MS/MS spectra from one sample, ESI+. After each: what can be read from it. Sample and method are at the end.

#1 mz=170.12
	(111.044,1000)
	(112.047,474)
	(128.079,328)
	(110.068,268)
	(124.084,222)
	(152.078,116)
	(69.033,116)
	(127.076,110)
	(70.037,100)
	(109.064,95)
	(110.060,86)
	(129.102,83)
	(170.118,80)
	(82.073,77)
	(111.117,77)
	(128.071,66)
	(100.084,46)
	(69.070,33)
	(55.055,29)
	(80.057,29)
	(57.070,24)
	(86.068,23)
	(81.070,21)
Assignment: Fragments with one fitting formula: 128.071 C6H10NO2+, 111.117 C8H15+. tR 4.0 min.

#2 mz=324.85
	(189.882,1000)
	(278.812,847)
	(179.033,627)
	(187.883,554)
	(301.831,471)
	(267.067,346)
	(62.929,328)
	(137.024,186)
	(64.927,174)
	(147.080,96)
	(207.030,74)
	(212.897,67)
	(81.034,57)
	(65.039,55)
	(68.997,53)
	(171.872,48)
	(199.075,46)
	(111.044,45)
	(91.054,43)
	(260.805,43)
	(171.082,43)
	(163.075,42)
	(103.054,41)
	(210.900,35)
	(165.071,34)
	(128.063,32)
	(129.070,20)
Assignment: Reads as inorganic or metal-containing ion. This scan alone may not settle the call. (p = 0.78). tR 4.0 min.

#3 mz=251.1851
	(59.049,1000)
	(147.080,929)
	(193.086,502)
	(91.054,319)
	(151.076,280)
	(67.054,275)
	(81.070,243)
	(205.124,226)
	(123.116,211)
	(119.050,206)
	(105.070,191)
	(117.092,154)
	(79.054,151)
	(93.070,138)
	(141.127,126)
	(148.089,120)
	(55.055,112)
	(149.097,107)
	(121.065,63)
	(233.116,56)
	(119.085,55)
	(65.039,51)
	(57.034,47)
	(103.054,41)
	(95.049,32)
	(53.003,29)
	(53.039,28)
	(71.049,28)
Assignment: Fragments with one fitting formula: 81.070 C6H9+, 59.049 C3H7O+, 55.055 C4H7+. tR 4.0 min.

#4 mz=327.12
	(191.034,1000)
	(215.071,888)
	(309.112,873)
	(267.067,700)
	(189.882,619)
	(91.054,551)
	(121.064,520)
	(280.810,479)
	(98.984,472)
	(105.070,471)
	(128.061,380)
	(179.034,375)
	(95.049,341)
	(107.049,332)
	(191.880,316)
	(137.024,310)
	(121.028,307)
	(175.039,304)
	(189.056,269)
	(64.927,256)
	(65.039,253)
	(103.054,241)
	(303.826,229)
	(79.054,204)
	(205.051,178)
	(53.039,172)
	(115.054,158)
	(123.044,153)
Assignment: Fragments with one fitting formula: 123.044 C7H7O2+, 121.064 C8H9O+, 115.054 C9H7+, 105.070 C8H9+, 103.054 C8H7+, 95.049 C6H7O+, 91.054 C7H7+, 79.054 C6H7+, 65.039 C5H5+, 53.039 C4H5+. tR 4.0 min.

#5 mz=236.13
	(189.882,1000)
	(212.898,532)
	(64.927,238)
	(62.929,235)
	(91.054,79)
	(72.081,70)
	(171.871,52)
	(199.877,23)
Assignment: Reads as inorganic or metal-containing ion. (p = 0.80). tR 4.0 min.

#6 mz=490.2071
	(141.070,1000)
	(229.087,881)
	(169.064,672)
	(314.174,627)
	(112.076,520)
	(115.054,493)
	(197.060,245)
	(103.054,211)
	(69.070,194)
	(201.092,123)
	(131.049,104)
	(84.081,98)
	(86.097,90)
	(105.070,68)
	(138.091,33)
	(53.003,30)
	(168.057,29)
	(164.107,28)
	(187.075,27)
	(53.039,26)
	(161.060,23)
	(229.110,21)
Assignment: Fragments with one fitting formula: 141.070 C11H9+, 115.054 C9H7+, 112.076 C6H10NO+, 105.070 C8H9+, 103.054 C8H7+, 86.097 C5H12N+, 84.081 C5H10N+, 69.070 C5H9+. tR 4.1 min.

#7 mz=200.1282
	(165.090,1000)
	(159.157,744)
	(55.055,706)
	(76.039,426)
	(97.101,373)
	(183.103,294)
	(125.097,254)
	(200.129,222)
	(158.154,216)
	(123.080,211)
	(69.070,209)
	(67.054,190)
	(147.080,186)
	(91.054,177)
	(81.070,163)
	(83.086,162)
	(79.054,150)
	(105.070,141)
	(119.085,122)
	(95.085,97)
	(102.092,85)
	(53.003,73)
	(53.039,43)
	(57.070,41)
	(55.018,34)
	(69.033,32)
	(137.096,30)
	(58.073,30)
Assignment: Fragments with one fitting formula: 123.080 C8H11O+, 102.092 C5H12NO+, 97.101 C7H13+, 95.085 C7H11+, 83.086 C6H11+, 81.070 C6H9+, 79.054 C6H7+, 76.039 C2H6NO2+, 69.070 C5H9+, 67.054 C5H7+, 55.055 C4H7+. tR 4.1 min.

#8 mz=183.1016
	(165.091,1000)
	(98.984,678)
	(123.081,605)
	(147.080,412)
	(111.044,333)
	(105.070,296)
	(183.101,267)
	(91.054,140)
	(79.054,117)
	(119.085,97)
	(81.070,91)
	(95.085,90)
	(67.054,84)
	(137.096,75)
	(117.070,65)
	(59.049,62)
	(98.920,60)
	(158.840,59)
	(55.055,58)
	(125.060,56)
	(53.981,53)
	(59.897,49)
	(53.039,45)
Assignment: Fragments with one fitting formula: 137.096 C9H13O+, 125.060 C7H9O2+, 123.081 C8H11O+, 119.085 C9H11+, 117.070 C9H9+, 111.044 C6H7O2+, 105.070 C8H9+, 95.085 C7H11+, 91.054 C7H7+, 81.070 C6H9+, 79.054 C6H7+, 67.054 C5H7+, 59.049 C3H7O+, 55.055 C4H7+. tR 4.1 min.

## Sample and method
Organism or sample type: Homo sapiens
Acquired on: Q Exactive
Extract: chloroform/methanol/water (1:3:1)
Smoking: ExSmoker
Clinical group: resistant hypertension patients
Method: pHILIC, Q Exactive, positive mode MS/MS
Material: urine
Study: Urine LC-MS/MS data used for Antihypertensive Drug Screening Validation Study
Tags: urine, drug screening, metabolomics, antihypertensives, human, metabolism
